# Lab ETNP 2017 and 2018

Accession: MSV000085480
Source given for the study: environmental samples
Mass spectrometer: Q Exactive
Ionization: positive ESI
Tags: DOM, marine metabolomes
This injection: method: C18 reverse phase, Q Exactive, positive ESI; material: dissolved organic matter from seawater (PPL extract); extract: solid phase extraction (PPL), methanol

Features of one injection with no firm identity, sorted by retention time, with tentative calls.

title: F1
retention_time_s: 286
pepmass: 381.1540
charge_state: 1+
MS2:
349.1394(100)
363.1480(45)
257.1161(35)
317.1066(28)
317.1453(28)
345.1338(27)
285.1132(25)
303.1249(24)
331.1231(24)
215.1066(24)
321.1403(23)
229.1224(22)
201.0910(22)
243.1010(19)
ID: Precursor loses 2 H2O to 345.1338, C6H12O6 to 201.0910.

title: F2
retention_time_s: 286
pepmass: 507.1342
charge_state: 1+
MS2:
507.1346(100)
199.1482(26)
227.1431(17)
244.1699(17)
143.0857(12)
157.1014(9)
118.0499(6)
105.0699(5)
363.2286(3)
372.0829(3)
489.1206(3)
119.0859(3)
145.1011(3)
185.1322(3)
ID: By mass alone: 157.1014 C12H13+, 143.0857 C11H11+, 118.0499 C4H8NO3+.

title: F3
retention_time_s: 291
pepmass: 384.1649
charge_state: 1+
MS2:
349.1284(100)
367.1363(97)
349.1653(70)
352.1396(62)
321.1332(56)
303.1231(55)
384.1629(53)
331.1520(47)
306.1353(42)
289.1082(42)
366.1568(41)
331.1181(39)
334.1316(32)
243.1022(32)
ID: Precursor loses CH4O to 352.1396, H2O + NH3 to 349.1284.

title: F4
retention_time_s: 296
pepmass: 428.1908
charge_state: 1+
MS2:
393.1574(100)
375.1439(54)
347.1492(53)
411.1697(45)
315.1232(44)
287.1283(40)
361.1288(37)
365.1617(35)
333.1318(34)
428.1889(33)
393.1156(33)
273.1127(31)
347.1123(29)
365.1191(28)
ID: Assigned ions: 375.1439 C20H23O7+, 347.1492 C19H23O6+, 315.1232 C18H19O5+, 287.1283 C17H19O4+. C20H30NO9+; most likely C20H26O9 as [M+NH4]+. No structure assigned. Confidence 0.95.

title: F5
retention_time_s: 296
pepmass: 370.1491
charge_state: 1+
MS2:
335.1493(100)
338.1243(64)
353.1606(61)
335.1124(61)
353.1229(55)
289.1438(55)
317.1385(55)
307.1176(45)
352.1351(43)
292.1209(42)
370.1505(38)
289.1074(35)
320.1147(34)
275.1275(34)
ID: Precursor loses NH3 to 353.1229, H2O + NH3 to 335.1124. Peaks explained: 338.1243 C16H20NO7+, 335.1124 C17H19O7+. Tentative composition C17H24NO8+.

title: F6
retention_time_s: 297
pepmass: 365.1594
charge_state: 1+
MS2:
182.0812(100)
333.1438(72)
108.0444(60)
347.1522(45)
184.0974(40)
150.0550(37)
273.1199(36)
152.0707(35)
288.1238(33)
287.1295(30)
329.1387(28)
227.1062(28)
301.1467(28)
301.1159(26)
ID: Precursor loses 2 H2O to 329.1387. By mass alone: 152.0707 C8H10NO2+, 108.0444 C6H6NO+.

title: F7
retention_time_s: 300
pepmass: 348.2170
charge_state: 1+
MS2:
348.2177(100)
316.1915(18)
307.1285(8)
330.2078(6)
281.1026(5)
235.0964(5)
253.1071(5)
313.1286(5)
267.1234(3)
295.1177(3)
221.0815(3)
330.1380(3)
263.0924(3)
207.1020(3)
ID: Precursor loses H2O to 330.2078, CH4O to 316.1915. Assigned ions: 316.1915 C19H26NO3+, 235.0964 C13H15O4+, 221.0815 C12H13O4+, 207.1020 C12H15O3+. Tentative composition C20H30NO4+. Confidence 0.82.

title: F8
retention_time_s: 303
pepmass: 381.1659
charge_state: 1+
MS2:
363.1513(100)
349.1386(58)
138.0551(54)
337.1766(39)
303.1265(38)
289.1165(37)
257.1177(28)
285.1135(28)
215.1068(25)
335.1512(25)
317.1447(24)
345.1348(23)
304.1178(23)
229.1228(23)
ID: Precursor loses CO2 to 337.1766. By mass alone: 138.0551 C7H8NO2+.

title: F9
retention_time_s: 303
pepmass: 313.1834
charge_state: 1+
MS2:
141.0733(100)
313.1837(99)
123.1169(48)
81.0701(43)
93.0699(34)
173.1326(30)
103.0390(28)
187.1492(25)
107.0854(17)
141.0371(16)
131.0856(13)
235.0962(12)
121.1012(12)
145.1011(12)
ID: Candidate ion formulas, none certain: C17H29O3S+, score 0.66. Under C17H29O3S+: assigned ions: 141.0733 C8H13S+, 123.1169 C9H15+, 93.0699 C7H9+, 81.0701 C6H9+.

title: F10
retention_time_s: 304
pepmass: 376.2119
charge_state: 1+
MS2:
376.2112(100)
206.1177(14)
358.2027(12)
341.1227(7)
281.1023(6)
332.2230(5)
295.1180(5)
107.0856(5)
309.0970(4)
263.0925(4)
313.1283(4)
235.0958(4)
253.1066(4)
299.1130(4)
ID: Precursor loses H2O to 358.2027, CO2 to 332.2230. Main product ions: 332.2230 C20H30NO3+, 263.0925 C14H15O5+, 253.1066 C13H17O5+, 235.0958 C13H15O4+, 206.1177 C12H16NO2+, 107.0856 C8H11+. C21H30NO5+; most likely C21H29NO5 as [M+H]+. No structure assigned. Confidence 0.72.

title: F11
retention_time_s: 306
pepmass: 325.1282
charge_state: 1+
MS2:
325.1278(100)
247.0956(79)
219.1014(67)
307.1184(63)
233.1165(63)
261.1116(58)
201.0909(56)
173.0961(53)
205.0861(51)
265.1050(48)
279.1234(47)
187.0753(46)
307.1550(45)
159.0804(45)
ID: Precursor loses H2O to 307.1184, CH2O2 to 279.1234, CH2O2 + H2O to 261.1116. Main product ions: 247.0956 C14H15O4+, 219.1014 C13H15O3+. C16H21O7+; most likely C16H20O7 as [M+H]+. No structure assigned. Confidence 0.85.

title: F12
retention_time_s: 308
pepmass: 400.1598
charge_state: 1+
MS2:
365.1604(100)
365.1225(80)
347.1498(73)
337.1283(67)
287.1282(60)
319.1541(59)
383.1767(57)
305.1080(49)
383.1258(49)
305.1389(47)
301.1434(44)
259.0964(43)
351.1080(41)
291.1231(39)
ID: Precursor loses H2O + NH3 to 365.1225. Composition C18H26NO9+; not identified further. Confidence 0.97.

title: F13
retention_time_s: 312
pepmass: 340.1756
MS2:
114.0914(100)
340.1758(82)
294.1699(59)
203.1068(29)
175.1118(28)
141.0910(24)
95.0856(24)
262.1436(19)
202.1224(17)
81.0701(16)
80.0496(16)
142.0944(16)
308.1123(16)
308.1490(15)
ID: Precursor loses CH4O to 308.1490, CH2O2 to 294.1699. Composition C17H26NO6+; not identified further. A better scan would help confirm this. Confidence 0.92.

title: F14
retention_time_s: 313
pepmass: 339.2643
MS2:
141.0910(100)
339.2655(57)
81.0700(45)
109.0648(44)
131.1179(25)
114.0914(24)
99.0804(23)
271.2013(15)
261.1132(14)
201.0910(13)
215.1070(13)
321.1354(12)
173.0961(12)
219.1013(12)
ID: Precursor loses C5H8 to 271.2013. Peaks explained: 141.0910 C8H13O2+, 109.0648 C7H9O+, 81.0700 C6H9+. Tentative composition C19H35N2O3+. Confidence 0.72.

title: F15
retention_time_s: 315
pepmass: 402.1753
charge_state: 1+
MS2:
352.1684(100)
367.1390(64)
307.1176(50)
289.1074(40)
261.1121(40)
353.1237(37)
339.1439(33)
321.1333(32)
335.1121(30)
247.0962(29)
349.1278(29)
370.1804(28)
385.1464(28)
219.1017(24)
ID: Precursor loses H2O + NH3 to 367.1390. Fragments: 367.1390 C18H23O8+, 307.1176 C16H19O6+, 289.1074 C16H17O5+, 261.1121 C15H17O4+. C18H28NO9+; most likely C18H24O9 as [M+NH4]+. No structure assigned. Confidence 0.95.

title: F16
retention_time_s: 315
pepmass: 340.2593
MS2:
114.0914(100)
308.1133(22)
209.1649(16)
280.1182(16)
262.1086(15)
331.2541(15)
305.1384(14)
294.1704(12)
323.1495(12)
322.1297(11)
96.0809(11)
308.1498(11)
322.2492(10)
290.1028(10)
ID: Precursor loses H2O to 322.2492. Tentative composition C18H34N3O3+. A better scan would help confirm this.

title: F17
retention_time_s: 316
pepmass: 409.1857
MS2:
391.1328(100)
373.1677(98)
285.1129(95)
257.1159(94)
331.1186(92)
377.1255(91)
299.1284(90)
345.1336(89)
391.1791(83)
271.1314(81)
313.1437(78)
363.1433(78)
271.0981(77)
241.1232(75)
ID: Precursor loses C2H6O to 363.1433. Fragments: 363.1433 C19H23O7+, 345.1336 C19H21O6+, 331.1186 C18H19O6+, 313.1437 C19H21O4+, 299.1284 C18H19O4+, 241.1232 C16H17O2+. C21H29O8+; most likely C21H28O8 as [M+H]+. No structure assigned. Confidence 0.92.

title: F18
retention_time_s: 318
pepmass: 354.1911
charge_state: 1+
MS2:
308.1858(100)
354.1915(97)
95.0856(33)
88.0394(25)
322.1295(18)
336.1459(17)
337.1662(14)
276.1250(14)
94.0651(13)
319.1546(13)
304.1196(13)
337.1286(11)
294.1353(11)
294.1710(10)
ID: Precursor loses H2O + NH3 to 319.1546, CH2O2 to 308.1858, C2H4O2 to 294.1710. Peaks explained: 308.1858 C17H26NO4+, 95.0856 C7H11+, 88.0394 C3H6NO2+. C18H28NO6+; most likely C18H27NO6 as [M+H]+. No structure assigned. Confidence 0.88.

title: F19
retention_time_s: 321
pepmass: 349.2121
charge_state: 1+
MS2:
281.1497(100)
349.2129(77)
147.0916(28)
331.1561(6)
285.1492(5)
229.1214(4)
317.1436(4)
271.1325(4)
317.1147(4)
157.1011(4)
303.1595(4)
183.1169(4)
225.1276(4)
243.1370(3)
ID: Precursor loses C5H8 to 281.1497. Main product ions: 285.1492 C18H21O3+, 281.1497 C14H21N2O4+, 147.0916 C9H11N2+. Tentative composition C19H29N2O4+. Confidence 0.58.

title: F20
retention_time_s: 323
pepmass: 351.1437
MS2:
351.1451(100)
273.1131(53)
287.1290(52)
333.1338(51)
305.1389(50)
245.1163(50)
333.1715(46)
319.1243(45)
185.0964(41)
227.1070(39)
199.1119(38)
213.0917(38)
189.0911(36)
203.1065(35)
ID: Precursor loses H2O to 333.1338, CH2O2 to 305.1389, CH2O2 + H2O to 287.1290, C6H10O5 to 189.0911. Assigned ions: 333.1338 C18H21O6+, 305.1389 C17H21O5+, 273.1131 C16H17O4+, 185.0964 C13H13O+. C18H23O7+; most likely C18H22O7 as [M+H]+. No structure assigned. Confidence 0.71.

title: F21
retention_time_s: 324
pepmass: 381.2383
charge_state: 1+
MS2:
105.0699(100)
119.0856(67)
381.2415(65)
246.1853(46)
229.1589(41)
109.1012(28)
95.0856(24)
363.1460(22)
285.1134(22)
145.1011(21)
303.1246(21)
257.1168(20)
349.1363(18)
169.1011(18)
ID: By mass alone: 119.0856 C9H11+, 109.1012 C8H13+, 105.0699 C8H9+. Candidate ion formulas, none certain: C20H33N2O5+, score 0.26.

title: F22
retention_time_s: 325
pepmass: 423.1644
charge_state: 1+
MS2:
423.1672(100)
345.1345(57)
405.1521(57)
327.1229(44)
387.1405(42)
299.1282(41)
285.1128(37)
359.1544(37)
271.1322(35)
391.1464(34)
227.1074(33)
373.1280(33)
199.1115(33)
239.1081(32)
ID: Fragment formulas: 345.1345 C19H21O6+, 327.1229 C19H19O5+. Tentative composition C21H27O9+. Confidence 0.83.

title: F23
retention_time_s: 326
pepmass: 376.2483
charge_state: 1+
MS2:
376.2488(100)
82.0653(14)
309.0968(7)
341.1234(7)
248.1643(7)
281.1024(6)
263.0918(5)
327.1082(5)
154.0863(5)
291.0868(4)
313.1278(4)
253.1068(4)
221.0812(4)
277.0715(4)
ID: Main product ions: 248.1643 C15H22NO2+, 82.0653 C5H8N+. C22H34NO4+; most likely C22H33NO4 as [M+H]+. No structure assigned.

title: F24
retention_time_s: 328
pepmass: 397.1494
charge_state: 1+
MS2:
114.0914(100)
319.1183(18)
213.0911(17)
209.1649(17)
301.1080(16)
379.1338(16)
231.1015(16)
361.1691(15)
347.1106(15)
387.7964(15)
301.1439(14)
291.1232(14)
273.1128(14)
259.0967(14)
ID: Probably not a sample metabolite as such: calcium adduct ion, CaC13H29N2O9+. Confidence 0.51.

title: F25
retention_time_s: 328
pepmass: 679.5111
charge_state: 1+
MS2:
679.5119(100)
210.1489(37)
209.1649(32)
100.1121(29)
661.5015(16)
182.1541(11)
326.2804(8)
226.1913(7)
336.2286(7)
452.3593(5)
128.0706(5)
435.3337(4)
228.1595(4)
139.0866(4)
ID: Precursor loses H2O to 661.5015. Fragments: 210.1489 C12H20NO2+, 209.1649 C12H21N2O+. [M+H]+ of C36H66N6O6; a weak lead is O=C1CCCCC(=O)NCCCCCCNC(=O)CCCCC(=O)NCCCCCCNC(=O)CCCCC(=O)NCCCCCCN1 or something close to it. Confidence 0.51.
Chance of each structure for C36H66N6O6 [M+H]+: O=C1CCCCC(=O)NCCCCCCNC(=O)CCCCC(=O)NCCCCCCNC(=O)CCCCC(=O)NCCCCCCN1, p=0.35; something else, p=0.65

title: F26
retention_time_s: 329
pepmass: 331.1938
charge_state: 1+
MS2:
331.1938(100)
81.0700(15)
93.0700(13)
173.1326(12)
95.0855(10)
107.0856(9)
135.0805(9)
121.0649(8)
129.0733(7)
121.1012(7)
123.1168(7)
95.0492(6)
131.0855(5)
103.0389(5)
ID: Candidate ion formulas, none certain: C17H31O4S+, score 0.56. The first would be C17H30O4S as [M+H]+. Under C17H31O4S+: assigned ions: 173.1326 C13H17+, 135.0805 C9H11O+, 107.0856 C8H11+, 95.0855 C7H11+, 93.0700 C7H9+, 81.0700 C6H9+.

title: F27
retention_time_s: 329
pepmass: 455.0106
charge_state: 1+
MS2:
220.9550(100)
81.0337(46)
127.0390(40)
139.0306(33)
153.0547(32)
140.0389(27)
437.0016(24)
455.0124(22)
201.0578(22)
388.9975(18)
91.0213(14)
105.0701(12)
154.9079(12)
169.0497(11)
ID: By mass alone: 153.0547 C8H9O3+, 127.0390 C6H7O3+, 81.0337 C5H5O+.

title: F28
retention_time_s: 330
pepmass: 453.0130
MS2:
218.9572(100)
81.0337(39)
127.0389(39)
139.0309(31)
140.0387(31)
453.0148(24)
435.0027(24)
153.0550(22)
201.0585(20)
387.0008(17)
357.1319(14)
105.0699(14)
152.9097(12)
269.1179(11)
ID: Precursor loses H2O to 435.0027. By mass alone: 153.0550 C8H9O3+, 127.0389 C6H7O3+, 81.0337 C5H5O+.

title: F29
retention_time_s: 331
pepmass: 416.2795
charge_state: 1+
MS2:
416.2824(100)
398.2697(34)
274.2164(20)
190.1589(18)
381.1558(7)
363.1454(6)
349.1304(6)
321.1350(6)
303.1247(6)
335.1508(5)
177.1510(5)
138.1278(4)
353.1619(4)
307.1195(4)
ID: Precursor loses H2O to 398.2697. By mass alone: 138.1278 C9H16N+. Candidate ion formulas, none certain: C25H38NO4+, score 0.92. The first would be C25H37NO4 as [M+H]+.
